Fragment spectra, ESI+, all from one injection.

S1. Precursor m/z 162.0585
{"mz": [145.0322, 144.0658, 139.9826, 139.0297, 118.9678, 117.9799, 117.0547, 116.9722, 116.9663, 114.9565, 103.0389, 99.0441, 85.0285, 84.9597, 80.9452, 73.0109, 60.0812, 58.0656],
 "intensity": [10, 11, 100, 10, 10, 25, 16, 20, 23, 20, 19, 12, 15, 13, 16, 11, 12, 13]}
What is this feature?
Tentative composition C6H12NO2S+. The call may need more than this one scan. Much of the strong signal is not assigned to this ion. tR 149 s.

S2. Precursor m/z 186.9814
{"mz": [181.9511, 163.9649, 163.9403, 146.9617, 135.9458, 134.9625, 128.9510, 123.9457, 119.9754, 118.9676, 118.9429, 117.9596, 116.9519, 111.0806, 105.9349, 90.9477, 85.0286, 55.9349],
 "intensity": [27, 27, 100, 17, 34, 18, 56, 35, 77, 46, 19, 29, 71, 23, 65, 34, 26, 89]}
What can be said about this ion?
Likely inorganic or metal-containing ion. tR 175 s.

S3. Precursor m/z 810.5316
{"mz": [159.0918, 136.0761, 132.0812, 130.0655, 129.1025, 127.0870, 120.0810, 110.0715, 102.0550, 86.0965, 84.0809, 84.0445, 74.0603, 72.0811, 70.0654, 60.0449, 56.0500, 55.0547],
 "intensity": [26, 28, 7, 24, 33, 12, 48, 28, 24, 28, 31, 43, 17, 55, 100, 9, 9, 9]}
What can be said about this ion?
Small ions: 129.1025 C6H13N2O+, 120.0810 C8H10N+, 84.0445 C4H6NO+, 72.0811 C4H10N+, 70.0654 C4H8N+. Possible markers: 120.0810 (phenylalanine immonium), 84.0445 (glutamate or glutamine fragment), 70.0654 (proline immonium). No formula scored well. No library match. tR 226 s.

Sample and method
Source: Homo sapiens
Instrument: Q Exactive
Study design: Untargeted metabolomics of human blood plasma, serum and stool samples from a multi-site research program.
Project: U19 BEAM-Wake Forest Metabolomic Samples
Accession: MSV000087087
